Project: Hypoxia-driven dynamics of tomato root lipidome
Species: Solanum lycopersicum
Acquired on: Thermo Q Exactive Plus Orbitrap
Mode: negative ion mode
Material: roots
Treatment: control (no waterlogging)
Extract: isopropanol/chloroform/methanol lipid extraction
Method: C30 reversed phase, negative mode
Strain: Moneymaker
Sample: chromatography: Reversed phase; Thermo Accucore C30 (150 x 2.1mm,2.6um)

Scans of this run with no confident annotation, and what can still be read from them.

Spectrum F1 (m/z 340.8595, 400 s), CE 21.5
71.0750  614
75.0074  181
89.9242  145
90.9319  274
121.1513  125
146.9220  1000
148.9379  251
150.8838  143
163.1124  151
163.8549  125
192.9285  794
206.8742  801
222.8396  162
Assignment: Likely inorganic or metal-containing ion. The spectrum may be mixed.

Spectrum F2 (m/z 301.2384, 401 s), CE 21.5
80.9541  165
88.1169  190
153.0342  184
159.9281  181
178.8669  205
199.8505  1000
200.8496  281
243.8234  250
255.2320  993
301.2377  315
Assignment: The ion is C17H33O4-.

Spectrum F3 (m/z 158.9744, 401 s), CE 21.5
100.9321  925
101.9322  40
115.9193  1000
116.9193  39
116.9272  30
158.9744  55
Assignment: Likely inorganic or metal-containing ion.

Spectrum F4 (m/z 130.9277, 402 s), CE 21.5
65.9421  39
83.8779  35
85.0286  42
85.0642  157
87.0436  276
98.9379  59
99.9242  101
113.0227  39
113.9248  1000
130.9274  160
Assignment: Likely inorganic or metal-containing ion.

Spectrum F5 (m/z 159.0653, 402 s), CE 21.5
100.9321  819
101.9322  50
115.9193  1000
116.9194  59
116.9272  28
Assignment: Likely inorganic or metal-containing ion. The spectrum may be mixed.

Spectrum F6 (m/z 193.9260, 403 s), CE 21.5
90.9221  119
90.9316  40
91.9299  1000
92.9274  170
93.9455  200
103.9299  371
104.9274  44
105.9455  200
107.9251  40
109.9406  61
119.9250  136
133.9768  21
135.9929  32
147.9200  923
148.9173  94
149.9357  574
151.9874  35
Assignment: Likely inorganic or metal-containing ion.

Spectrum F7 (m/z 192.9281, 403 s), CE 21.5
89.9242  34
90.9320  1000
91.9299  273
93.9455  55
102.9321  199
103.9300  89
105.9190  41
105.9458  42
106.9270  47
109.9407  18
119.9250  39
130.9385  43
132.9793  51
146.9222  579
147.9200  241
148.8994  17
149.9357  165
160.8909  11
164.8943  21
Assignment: Likely inorganic or metal-containing ion.

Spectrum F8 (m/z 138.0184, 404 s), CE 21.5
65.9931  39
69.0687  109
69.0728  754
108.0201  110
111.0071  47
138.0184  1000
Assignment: Likely inorganic or metal-containing ion. A better scan would help confirm this.

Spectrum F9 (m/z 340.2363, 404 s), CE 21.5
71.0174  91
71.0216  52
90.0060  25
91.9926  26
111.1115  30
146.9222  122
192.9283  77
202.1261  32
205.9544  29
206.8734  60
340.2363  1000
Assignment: The ion is C23H31O2-. What was isolated is the M+1 isotope of that ion.

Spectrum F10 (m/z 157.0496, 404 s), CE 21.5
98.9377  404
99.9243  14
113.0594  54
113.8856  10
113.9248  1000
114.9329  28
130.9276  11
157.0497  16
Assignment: Likely inorganic or metal-containing ion. The spectrum may be mixed.

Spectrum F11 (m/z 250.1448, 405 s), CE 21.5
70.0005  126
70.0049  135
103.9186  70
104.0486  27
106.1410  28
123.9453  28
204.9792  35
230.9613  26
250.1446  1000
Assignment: Likely inorganic or metal-containing ion. A better scan would help confirm this.

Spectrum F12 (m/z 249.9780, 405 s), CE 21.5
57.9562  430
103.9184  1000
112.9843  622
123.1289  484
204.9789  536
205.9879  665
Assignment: Likely inorganic or metal-containing ion. The spectrum may be mixed.

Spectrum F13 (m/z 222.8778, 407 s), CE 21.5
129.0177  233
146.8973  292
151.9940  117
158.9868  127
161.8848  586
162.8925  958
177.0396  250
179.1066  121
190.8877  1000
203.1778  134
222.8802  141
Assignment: Likely inorganic or metal-containing ion.

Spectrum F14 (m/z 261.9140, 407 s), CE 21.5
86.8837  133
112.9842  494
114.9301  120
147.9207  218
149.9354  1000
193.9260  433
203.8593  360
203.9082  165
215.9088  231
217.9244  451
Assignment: Likely inorganic or metal-containing ion.

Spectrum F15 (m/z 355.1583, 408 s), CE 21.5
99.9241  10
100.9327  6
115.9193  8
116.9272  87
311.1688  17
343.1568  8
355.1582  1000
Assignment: Likely iron adduct ion: FeC17H31O4-.

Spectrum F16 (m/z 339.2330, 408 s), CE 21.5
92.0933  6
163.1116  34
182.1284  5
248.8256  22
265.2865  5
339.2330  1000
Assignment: Ion formula probably C23H31O2-.

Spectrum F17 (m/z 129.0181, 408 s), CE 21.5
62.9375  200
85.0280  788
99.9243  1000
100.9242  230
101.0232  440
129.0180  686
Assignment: Likely inorganic or metal-containing ion. A better scan would help confirm this. The spectrum may be mixed.

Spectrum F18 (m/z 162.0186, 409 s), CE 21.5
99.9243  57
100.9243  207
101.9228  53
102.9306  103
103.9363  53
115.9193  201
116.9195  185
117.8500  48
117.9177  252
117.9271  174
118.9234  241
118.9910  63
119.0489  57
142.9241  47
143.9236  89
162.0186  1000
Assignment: Likely inorganic or metal-containing ion.

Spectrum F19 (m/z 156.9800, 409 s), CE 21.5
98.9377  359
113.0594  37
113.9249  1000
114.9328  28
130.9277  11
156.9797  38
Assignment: Likely inorganic or metal-containing ion.

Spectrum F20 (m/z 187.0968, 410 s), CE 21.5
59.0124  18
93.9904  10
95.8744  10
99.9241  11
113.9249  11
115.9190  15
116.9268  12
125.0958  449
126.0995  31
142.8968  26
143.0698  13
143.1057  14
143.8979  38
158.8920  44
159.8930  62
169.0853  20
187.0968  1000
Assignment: Likely inorganic or metal-containing ion. A better scan would help confirm this.

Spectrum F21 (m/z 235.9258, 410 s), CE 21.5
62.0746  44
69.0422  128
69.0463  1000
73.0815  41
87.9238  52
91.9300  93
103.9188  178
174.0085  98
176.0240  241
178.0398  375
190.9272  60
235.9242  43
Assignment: Likely inorganic or metal-containing ion. A better scan would help confirm this.

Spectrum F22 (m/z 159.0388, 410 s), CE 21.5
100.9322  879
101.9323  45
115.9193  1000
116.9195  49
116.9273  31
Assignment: Likely inorganic or metal-containing ion. The spectrum may be mixed.
